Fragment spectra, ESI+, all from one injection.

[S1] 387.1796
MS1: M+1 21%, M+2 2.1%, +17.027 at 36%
79.0549 60 C6H7+
105.0703 999 C8H9+
387.1815 63 C22H27O6+ (precursor)
ID: Tentative composition C22H27O6+. (p = 0.86). RT 162 s.

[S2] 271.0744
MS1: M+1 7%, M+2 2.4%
78.9679 57
134.0601 447 C8H8NO+
149.0712 105 C8H9N2O+
150.0552 176 C8H8NO2+
152.0706 748 C8H10NO2+
173.0699 91
175.0868 178 C10H11N2O+
176.0941 199 C10H12N2O+•
211.8475 245
219.0761 167 C11H11N2O3+
227.0857 317 C10H15N2O2S+
237.0862 171
249.1882 79
271.0750 999 C11H15N2O4S+ (precursor)
ID: Tentatively Cc1ncc(CO)c(C2NC(C(=O)O)CS2)c1O (C11H14N2O4S, [M+H]+). (p = 0.54). RT 311 s.
Structure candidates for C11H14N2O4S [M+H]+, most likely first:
- Cc1ncc(CO)c(C2NC(C(=O)O)CS2)c1O 54%
- Cc1ncc(CO)c(C=NC(CS)C(=O)O)c1O (in silico) 7%
- not listed 39%

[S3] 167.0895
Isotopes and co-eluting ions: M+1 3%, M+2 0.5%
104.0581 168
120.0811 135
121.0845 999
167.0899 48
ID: Ion formula C9H12NO2+; adduct and structure open. What was isolated is the M+1 isotope of that ion. RT 407 s.

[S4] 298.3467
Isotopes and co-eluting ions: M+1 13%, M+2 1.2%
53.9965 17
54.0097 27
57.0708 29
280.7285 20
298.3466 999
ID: Ion formula C20H44N+; adduct and structure open. RT 209 s.

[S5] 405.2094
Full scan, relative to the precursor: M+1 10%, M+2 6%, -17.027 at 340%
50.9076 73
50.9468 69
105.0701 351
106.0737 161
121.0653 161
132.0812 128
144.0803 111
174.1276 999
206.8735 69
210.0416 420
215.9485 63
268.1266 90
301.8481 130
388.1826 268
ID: Ion formula C22H30NO6+; adduct and structure open. What was isolated is the M+1 isotope of that ion. (p = 0.95). RT 165 s.

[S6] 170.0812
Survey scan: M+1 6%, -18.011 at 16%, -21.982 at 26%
124.0755 63 C7H10NO+
134.0600 513 C8H8NO+
152.0707 999 C8H10NO2+
170.0812 300 C8H12NO3+ (precursor)
ID: [M+H]+ of C8H11NO3, probably pyridoxine, Cc1ncc(CO)c(CO)c1O. Class: Pyridines and derivatives. (p = 0.90). RT 300 s.
Structure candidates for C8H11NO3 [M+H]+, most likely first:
- pyridoxine, Cc1ncc(CO)c(CO)c1O 90%
- not listed 10%

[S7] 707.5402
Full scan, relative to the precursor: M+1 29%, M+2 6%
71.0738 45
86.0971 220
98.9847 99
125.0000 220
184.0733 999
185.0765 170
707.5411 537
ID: Likely the lipid PC 30:0 (C38H76NO8P, [M+H]+). What was isolated is the M+1 isotope of that ion. (p = 0.80). RT 170 s.

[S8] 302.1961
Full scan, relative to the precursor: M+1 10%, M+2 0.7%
58.0659 25 C3H8N+
62.0608 41 C2H8NO+
81.0706 89 C6H9+
84.0814 96 C5H10N+
85.0653 25 C5H9O+
99.0445 21 C5H7O2+
102.0918 516 C5H12NO+
123.1171 117 C9H15+
145.0501 23 C6H9O4+
162.0760 65 C6H12NO4+
202.1073 158 C9H16NO4+
302.1960 999 C15H28NO5+ (precursor)
ID: Tentatively CC1(C)CC(OC(=O)CCC(=O)O)CC(C)(C)N1CCO or a related isomer (C15H27NO5, [M+H]+). (p = 0.50). RT 195 s.
Structure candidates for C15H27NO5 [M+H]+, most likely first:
- CC1(C)CC(O)CC(C)(C)N1CCOC(=O)CCC(=O)O 30%
- CC1(C)CC(OC(=O)CCC(=O)O)CC(C)(C)N1CCO 30%
- not listed 40%

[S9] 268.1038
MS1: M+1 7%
119.0354 41 C5H3N4+
136.0619 999 C5H6N5+ protonated adenine
268.1039 213 C10H14N5O4+ (precursor)
ID: [M+H]+ of C10H13N5O4, probably Adenosine, Nc1ncnc2c1ncn2C1OC(CO)C(O)C1O. Class: Purine nucleosides. (p = 0.84). RT 331 s.
Structure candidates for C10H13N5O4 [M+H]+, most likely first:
- Adenosine, Nc1ncnc2c1ncn2C1OC(CO)C(O)C1O 84%
- not listed 16%

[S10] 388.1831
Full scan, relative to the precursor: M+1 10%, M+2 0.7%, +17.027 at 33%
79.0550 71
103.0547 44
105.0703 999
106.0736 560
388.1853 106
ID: Tentatively Cc1ccc(C2OC3COC(c4ccc(C)cc4)OC3C(C(O)CO)O2)cc1 (C22H26O6, [M+H]+). What was isolated is the M+1 isotope of that ion. (p = 0.54). RT 160 s.

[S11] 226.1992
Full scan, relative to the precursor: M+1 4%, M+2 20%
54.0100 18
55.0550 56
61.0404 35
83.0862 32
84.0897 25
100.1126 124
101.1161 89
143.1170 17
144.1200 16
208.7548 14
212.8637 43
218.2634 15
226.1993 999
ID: C13H24N2O, seen as [M+H]+; assigned to Dicyclohexylurea, O=C(NC1CCCCC1)NC1CCCCC1. Class: Organic carbonic acids and derivatives. What was isolated is the M+1 isotope of that ion. (p = 0.93). RT 174 s.

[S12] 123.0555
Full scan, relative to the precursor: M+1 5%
53.0393 18 C4H5+
53.9896 27
78.0347 23 C5H4N+
80.0502 414 C5H6N+
96.0452 98 C5H6NO+
123.0556 999 C6H7N2O+ (precursor)
ID: C6H7N2O+; most likely C6H6N2O as [M+H]+. No structure assigned. (p = 0.85). RT 255 s.
Structure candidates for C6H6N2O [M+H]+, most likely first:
- Nicotinamide, NC(=O)c1cccnc1 41%
- Isonicotinamide, NC(=O)c1ccncc1 20%
- not listed 39%

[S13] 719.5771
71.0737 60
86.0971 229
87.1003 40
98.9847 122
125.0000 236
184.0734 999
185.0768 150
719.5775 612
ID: Lipid PC O-32:1 (C40H80NO7P, [M+H]+); chains and positions are not fixed. What was isolated is the M+1 isotope of that ion. (p = 0.91). RT 169 s.

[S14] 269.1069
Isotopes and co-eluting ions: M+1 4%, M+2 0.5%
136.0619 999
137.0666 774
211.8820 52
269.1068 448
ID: Ion formula C10H14N5O4+; adduct and structure open. What was isolated is the M+1 isotope of that ion. (p = 0.98). RT 339 s.

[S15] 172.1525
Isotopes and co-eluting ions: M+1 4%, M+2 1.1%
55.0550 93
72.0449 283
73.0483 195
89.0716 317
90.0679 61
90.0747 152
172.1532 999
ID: C9H19N2O+; most likely C9H18N2O as [M+H]+. No structure assigned. What was isolated is the M+1 isotope of that ion. (p = 0.85). RT 180 s.

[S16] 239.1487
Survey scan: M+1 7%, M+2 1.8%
89.0604 999 C4H9O2+
133.0861 471 C6H13O3+
177.1121 52 C8H17O4+
193.1337 356
212.1275 74
221.1297 49
ID: Tentatively pentaethylene glycol, OCCOCCOCCOCCOCCO (C10H22O6, [M+H]+). A better scan would help confirm this. (p = 0.56). RT 195 s.
Structure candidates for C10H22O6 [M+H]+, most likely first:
- pentaethylene glycol, OCCOCCOCCOCCOCCO 56%
- not listed 44%

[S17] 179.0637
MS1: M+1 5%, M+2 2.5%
58.9616 22
82.8661 31
84.0561 25
97.0400 26
126.0141 33
134.0923 23
135.0134 74 C7H5NS+•
136.0215 132 C7H6NS+
164.0403 83 C8H8N2S+•
179.0638 999 C9H11N2S+ (precursor)
ID: Tentative composition C9H11N2S+. (p = 0.53). RT 189 s.

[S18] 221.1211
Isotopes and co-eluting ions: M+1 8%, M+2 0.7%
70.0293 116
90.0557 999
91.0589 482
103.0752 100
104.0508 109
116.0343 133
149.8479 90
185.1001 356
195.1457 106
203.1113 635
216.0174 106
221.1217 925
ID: Neutral losses: H2O to 203.1113, 2 H2O to 185.1001. Formula: undetermined. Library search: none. RT 368 s.

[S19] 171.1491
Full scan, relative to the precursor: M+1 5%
53.9451 38
54.0088 42
55.0550 202 C4H7+
72.0452 519 C3H6NO+
83.0865 101 C6H11+
89.0716 505 C3H9N2O+
93.1193 40
99.9682 39
103.0592 34
125.1083 93 C7H13N2+
137.8417 35
171.1493 999 C9H19N2O+ (precursor)
ID: C9H19N2O+; most likely C9H18N2O as [M+H]+. No structure assigned. (p = 0.87). RT 173 s.
Structure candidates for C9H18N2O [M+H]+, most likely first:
- 3-Cyclohexyl-1,1-dimethylurea, CN(C)C(=O)NC1CCCCC1 23%
- not listed 77%

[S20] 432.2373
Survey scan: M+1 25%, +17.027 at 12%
54.0154 49
69.0342 64 C4H5O+
79.0546 41 C6H7+
93.0703 145 C7H9+
95.0496 51 C6H7O+
105.0703 999 C8H9+
119.0493 55 C8H7O+
121.0650 309 C8H9O+
147.0647 46 C6H11O4+
211.2150 137
250.1134 41
267.1226 156 C14H19O5+
387.1805 617 C22H27O6+
432.2377 405 C24H34NO6+ (precursor)
ID: Tentative composition C24H34NO6+. (p = 0.85). RT 162 s.

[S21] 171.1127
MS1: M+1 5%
64.0496 63
95.1059 60
108.0812 137 C7H10N+
125.1073 246 C7H13N2+
171.1128 999 C8H15N2O2+ (precursor)
ID: C8H15N2O2+; most likely C8H14N2O2 as [M+H]+. No structure assigned. (p = 0.75). RT 332 s.
Structure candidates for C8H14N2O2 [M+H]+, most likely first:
- O=C(O)C1CC2CCCNC2N1 11%
- 2-amino-7-cyanoheptanoic acid, N#CCCCCCC(N)C(=O)O 5%
- 2,3,3a,4,5,6,7,7a-octahydro-1H-indazole-3-carboxylic acid, O=C(O)C1NNC2CCCCC21 3%
- not listed 81%

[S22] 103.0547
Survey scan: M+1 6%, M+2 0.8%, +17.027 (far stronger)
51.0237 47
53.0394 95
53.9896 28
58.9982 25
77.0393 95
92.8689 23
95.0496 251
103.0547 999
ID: Ion formula C8H7+; adduct and structure open. RT 407 s.

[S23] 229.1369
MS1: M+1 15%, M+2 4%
55.0551 89 C4H7+
70.0661 50 C4H8N+
83.0862 82 C6H11+ (piece *C1CCCCC1)
86.0066 102 C3H4NS+
88.0763 999 C4H10NO+ (piece *N1CCOCC1)
130.0323 254 C5H8NOS+ (piece *C(=S)N1CCOCC1)
229.1371 385 C11H21N2OS+ (precursor)
ID: [M+H]+ of C11H20N2OS, probably N-cyclohexylmorpholine-4-carbothioamide, S=C(NC1CCCCC1)N1CCOCC1. (p = 0.73). RT 173 s.
Structure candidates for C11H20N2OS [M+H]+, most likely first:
- N-cyclohexylmorpholine-4-carbothioamide, S=C(NC1CCCCC1)N1CCOCC1 73%
- not listed 27%

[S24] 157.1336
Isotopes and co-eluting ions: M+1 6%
55.0551 125 C4H7+
58.0296 51 C2H4NO+
69.9565 24
75.0561 476 C2H7N2O+
83.0862 158 C6H11+
86.9721 27
100.1124 89 C6H14N+
145.1190 23
157.1336 999 C8H17N2O+ (precursor)
ID: Tentatively 1-cyclohexyl-3-methylurea, CNC(=O)NC1CCCCC1 (C8H16N2O, [M+H]+). (p = 0.60). RT 192 s.
Structure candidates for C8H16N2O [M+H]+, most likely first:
- 1-cyclohexyl-3-methylurea, CNC(=O)NC1CCCCC1 60%
- not listed 40%

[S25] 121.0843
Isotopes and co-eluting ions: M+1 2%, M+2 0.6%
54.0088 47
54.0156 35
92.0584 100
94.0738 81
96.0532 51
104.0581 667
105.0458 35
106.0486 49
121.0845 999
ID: Neutral losses: NH3 to 104.0581, HCN to 94.0738. Formula: undetermined. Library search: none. RT 405 s.

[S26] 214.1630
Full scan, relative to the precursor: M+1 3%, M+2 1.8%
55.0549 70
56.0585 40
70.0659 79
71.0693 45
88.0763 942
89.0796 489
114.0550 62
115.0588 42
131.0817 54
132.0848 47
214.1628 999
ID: C11H21N2O2+; most likely C11H20N2O2 as [M+H]+. No structure assigned. Class: Oxazinanes. What was isolated is the M+1 isotope of that ion. (p = 0.92). RT 175 s.

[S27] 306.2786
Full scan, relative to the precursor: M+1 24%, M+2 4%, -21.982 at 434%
54.9444 42
67.0551 168 C5H7+
72.0453 283 C3H6NO+
81.0706 182 C6H9+
93.0706 44 C7H9+
95.0863 132 C7H11+
109.1019 94 C8H13+
142.1224 69 C8H16NO+
156.1384 61 C9H18NO+
184.1700 57 C11H22NO+
256.8395 45
261.2216 57 C18H29O+
301.8459 171
306.2788 999 C20H36NO+ (precursor)
ID: A weak lead: FA 18:3 amide of ethylamine, C20H35NO, [M+H]+. (p = 0.53). RT 165 s.

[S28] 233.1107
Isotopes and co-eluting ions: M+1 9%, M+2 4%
55.0550 70 C4H7+
83.0863 22 C6H11+ (piece *C1CCCCC1)
109.0114 36 C6H5S+
124.0219 57 C6H6NS+
151.0325 544 C7H7N2S+ (piece *Nc1nc2ccccc2s1)
216.0152 23
233.1109 999 C13H17N2S+ (precursor)
ID: [M+H]+ of C13H16N2S, probably N-Cyclohexyl-1,3-benzothiazol-2-amine, c1ccc2sc(NC3CCCCC3)nc2c1. (p = 0.76). RT 181 s.
Structure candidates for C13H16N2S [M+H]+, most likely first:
- N-Cyclohexyl-1,3-benzothiazol-2-amine, c1ccc2sc(NC3CCCCC3)nc2c1 76%
- not listed 24%

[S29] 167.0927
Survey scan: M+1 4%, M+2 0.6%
54.0346 103 C3H4N+
81.0455 580 C4H5N2+
98.0453 49
122.0717 290 C6H8N3+
139.0979 469 C6H11N4+
167.0928 999 C7H11N4O+ (precursor)
ID: Tentatively 4-amino-5-formamidomethyl-2-methylpyrimidine, Cc1ncc(CNC=O)c(N)n1 (C7H10N4O, [M+H]+). (p = 0.66). RT 266 s.
Structure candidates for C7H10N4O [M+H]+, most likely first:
- 4-amino-5-formamidomethyl-2-methylpyrimidine, Cc1ncc(CNC=O)c(N)n1 66%
- not listed 34%

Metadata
Sample origin: Homo sapiens
Acquired on: Thermo Q Exactive HF hybrid Orbitrap
Preparation in this study: Lipid extraction (Vorkas method), dried and resolubilized in isopropanol:acetonitrile:water; UPLC-MS/MS on CSH-C18 column, Q Exactive HF, polarity switching, data-dependent Top 10; LipidBlast search.
Material: cultured PDAC cells
Treatment: vehicle (PBS)
Sample metadata: chromatography: HILIC; WatersTM CSH-C18 (2.1 x100 mm, 1.7 μm)
Data set: Targeting Pancreatic Cancer Metabolic Dependencies through Glutamine Antagonism (Lipidomics-human)
